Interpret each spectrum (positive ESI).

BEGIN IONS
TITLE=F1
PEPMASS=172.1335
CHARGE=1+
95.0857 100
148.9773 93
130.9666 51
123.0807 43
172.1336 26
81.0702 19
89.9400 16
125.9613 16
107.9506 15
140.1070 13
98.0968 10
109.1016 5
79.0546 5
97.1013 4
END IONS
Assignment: Tentative composition C9H18NO2+. Possibly formed in the source. Observed at 4.9 min.

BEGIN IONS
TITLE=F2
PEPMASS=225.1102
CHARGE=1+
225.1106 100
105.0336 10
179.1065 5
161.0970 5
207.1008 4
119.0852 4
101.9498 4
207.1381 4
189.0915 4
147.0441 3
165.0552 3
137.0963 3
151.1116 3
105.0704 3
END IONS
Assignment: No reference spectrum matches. No confident formula. Losses from the precursor: H2O to 207.1008. Fragments with one fitting formula: 119.0852 C9H11+. Observed at 4.9 min.

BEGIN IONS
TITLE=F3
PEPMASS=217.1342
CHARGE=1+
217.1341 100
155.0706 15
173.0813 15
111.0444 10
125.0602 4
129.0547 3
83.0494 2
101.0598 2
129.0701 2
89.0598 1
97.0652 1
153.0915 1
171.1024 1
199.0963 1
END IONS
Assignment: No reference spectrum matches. No confident formula. Fragments with one fitting formula: 129.0701 C10H9+, 97.0652 C6H9O+, 83.0494 C5H7O+. Observed at 5.0 min.

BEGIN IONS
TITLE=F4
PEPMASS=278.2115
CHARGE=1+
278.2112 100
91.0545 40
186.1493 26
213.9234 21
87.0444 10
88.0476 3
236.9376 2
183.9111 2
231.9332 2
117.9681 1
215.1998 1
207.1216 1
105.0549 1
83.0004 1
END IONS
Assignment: C17H28NO2+; most likely C17H27NO2 as [M+H]+. No structure assigned. Estimated probability 0.81. Observed at 5.0 min.
Chance of each structure for C17H27NO2 [M+H]+: 0.06 1-(3,5-dimethylpiperidin-1-yl)-3-phenylmethoxypropan-2-ol, CC1CC(C)CN(CC(O)COCc2ccccc2)C1; 0.04 1-(2,6-dimethylpiperidin-1-yl)-3-phenylmethoxypropan-2-ol, CC1CCCC(C)N1CC(O)COCc1ccccc1; 0.90 not listed
Peaks: m/z 87.0444 C4H7O2+; m/z 91.0545 C7H7+; m/z 186.1493 C10H20NO2+; m/z 278.2112 C17H28NO2+ (precursor)

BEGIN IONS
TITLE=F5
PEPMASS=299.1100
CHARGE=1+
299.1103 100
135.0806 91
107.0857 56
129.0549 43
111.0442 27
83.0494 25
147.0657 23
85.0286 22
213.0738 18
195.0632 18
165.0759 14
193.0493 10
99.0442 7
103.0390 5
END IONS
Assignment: C12H20NaO7+; most likely C12H20O7 as [M+Na]+. No structure assigned. Estimated probability 0.80. Observed at 5.1 min.
Chance of each structure for C12H20O7 [M+Na]+: 0.49 3R-[3R-(3R-Hydroxybutyryloxy)-butyryloxy)buteric acid, CC(O)CC(=O)OC(C)CC(=O)OC(C)CC(=O)O; 0.51 not listed
Peaks: m/z 83.0494 C5H7O+; m/z 85.0286 C4H5O2+; m/z 99.0442 C5H7O2+; m/z 103.0390 C4H7O3+; m/z 107.0857 C8H11+; m/z 111.0442 C6H7O2+; m/z 129.0549 C6H9O3+; m/z 135.0806 C9H11O+; m/z 147.0657 C6H11O4+; m/z 165.0759 C6H13O5+; m/z 193.0493 C10H9O4+; m/z 195.0632 C8H12NaO4+; m/z 213.0738 C8H14NaO5+; m/z 299.1103 C12H20NaO7+ (precursor)

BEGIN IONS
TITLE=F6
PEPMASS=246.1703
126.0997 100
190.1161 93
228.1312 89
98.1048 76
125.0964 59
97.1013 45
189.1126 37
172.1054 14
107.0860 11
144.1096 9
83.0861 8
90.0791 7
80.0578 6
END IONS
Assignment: Tentative composition C12H24NO4+. The call may need more than this one scan. Much of the strong signal is not assigned to this ion. Observed at 5.1 min.

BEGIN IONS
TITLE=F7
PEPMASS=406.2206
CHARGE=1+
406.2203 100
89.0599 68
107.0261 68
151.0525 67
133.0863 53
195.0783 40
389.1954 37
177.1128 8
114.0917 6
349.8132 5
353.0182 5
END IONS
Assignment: [M+NH4]+ of C16H33ClO8; best candidate, uncertain: OCCOCCOCCOCCOCCOCCOCCOCCCl. Likely class: Organooxygen compounds. Estimated probability 0.68. Observed at 5.1 min.
Chance of each structure for C16H33ClO8 [M+NH4]+: 0.68 OCCOCCOCCOCCOCCOCCOCCOCCCl; 0.32 not listed
Peaks: m/z 89.0599 C4H9O2+; m/z 107.0261 C4H8ClO+; m/z 133.0863 C6H13O3+; m/z 151.0525 C6H12ClO2+; m/z 177.1128 C8H17O4+; m/z 195.0783 C8H16ClO3+; m/z 389.1954 C16H34ClO8+; m/z 406.2203 C16H37ClNO8+ (precursor)

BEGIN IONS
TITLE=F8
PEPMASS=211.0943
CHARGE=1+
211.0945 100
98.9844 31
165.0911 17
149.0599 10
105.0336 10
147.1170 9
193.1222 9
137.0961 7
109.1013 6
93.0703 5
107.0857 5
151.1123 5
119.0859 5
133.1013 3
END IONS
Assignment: [M+Na]+ of C9H16O4; best candidate, uncertain: Azelaic acid, O=C(O)CCCCCCCC(=O)O. Likely class: Fatty Acyls. This ion alone may not settle the call. Estimated probability 0.66. Observed at 5.4 min.
Peaks: m/z 93.0703 C7H9+; m/z 105.0336 C7H5O+; m/z 107.0857 C8H11+; m/z 109.1013 C8H13+; m/z 119.0859 C9H11+; m/z 137.0961 C9H13O+; m/z 211.0945 C9H16NaO4+ (precursor)

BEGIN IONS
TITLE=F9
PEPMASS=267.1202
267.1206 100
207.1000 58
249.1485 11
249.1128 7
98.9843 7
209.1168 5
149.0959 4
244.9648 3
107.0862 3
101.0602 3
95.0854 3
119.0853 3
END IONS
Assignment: Tentative composition C12H20NaO5+. Estimated probability 0.85. Observed at 5.4 min.
Peaks: m/z 95.0854 C7H11+; m/z 101.0602 C5H9O2+; m/z 107.0862 C8H11+; m/z 119.0853 C9H11+; m/z 149.0959 C10H13O+; m/z 207.1000 C10H16NaO3+; m/z 209.1168 C12H17O3+; m/z 267.1206 C12H20NaO5+ (precursor)

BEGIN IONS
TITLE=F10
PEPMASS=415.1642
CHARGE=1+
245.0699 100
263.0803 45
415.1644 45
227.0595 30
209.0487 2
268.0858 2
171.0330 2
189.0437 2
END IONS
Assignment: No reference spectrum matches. Candidate ion formulas, none certain: C17H27N4O6S+, score 0.08. Observed at 5.4 min.

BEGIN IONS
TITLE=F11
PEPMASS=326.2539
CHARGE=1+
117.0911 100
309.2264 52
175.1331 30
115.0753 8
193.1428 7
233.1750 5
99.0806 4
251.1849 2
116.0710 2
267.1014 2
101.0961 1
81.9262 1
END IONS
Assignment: Tentatively PPG (5), CC(O)COC(C)COC(C)COC(C)COC(C)CO or a related isomer (C15H32O6, [M+NH4]+). Estimated probability 0.57. Observed at 5.4 min.
Chance of each structure for C15H32O6 [M+NH4]+: 0.33 PPG (5), CC(O)COC(C)COC(C)COC(C)COC(C)CO; 0.22 OCCCOCCCOCCCOCCCOCCCO; 0.06 CC(O)COCC(C)OCC(C)OCC(C)OCC(C)O (in silico); 0.04 CC(O)COC(C)COCC(C)OCC(C)OCC(C)O; 0.03 CC(O)COCC(C)OC(C)COCC(C)OC(C)CO; 0.32 not listed
Peaks: m/z 99.0806 C6H11O+; m/z 115.0753 C6H11O2+; m/z 117.0911 C6H13O2+; m/z 175.1331 C9H19O3+; m/z 193.1428 C9H21O4+; m/z 233.1750 C12H25O4+; m/z 309.2264 C15H33O6+

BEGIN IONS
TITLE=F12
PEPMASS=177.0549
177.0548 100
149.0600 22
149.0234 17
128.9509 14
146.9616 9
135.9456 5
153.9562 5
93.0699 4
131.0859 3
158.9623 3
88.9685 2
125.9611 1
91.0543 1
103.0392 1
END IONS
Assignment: [M+H-H2O]+ of C10H10O4; best candidate, uncertain: Monoethyl phthalate, CCOC(=O)c1ccccc1C(=O)O. Estimated probability 0.53. Observed at 5.5 min.
Chance of each structure for C10H10O4 [M+H-H2O]+: 0.53 Monoethyl phthalate, CCOC(=O)c1ccccc1C(=O)O; 0.47 not listed
Peaks: m/z 91.0543 C7H7+; m/z 93.0699 C7H9+; m/z 149.0234 C8H5O3+; m/z 149.0600 C9H9O2+; m/z 177.0548 C10H9O3+ (precursor)

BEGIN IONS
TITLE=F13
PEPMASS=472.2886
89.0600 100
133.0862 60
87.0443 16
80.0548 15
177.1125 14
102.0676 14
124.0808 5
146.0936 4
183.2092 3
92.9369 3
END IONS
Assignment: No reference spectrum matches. Candidate ion formulas, none certain: C22H43NNaO8+, score 0.35. Fragments with one fitting formula: 133.0862 C6H13O3+, 89.0600 C4H9O2+, 87.0443 C4H7O2+. Commonly read as 133.0862 (polyethylene glycol unit), 89.0600 (polyethylene glycol unit), though other structures fit. Observed at 5.5 min.

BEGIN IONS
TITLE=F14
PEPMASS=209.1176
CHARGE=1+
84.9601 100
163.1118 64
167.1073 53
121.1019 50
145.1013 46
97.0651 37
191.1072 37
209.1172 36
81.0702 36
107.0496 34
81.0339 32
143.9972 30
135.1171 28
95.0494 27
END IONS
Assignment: The ion is C12H17O3+. Estimated probability 1.00. Observed at 5.5 min.
Peaks: m/z 81.0339 C5H5O+; m/z 81.0702 C6H9+; m/z 95.0494 C6H7O+; m/z 97.0651 C6H9O+; m/z 107.0496 C7H7O+; m/z 121.1019 C9H13+; m/z 135.1171 C10H15+; m/z 145.1013 C11H13+; m/z 163.1118 C11H15O+; m/z 167.1073 C10H15O2+; m/z 191.1072 C12H15O2+; m/z 209.1172 C12H17O3+ (precursor)

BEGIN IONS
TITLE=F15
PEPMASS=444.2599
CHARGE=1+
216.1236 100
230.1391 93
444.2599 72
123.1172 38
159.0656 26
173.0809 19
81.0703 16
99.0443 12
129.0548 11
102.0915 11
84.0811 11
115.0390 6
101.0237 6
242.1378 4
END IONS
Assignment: Tentative composition C22H38NO8+. Estimated probability 0.69. Observed at 5.6 min.
Chance of each structure for C22H37NO8 [M+H]+: 0.12 CCOC(=O)CCC(=O)OCCN1C(C)(C)CC(OC(=O)CCC(=O)OC)CC1(C)C (in silico); 0.88 not listed
Peaks: m/z 81.0703 C6H9+; m/z 84.0811 C5H10N+; m/z 99.0443 C5H7O2+; m/z 101.0237 C4H5O3+; m/z 102.0915 C5H12NO+; m/z 115.0390 C5H7O3+; m/z 123.1172 C9H15+; m/z 129.0548 C6H9O3+; m/z 159.0656 C7H11O4+; m/z 173.0809 C8H13O4+; m/z 216.1236 C10H18NO4+; m/z 230.1391 C11H20NO4+; m/z 444.2599 C22H38NO8+ (precursor)

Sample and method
Instrument: Q-Exactive
Method: Q-Exactive LC-MS/MS
Run type: blank
Title: DOM Scripps Pier - 02162016
Keywords: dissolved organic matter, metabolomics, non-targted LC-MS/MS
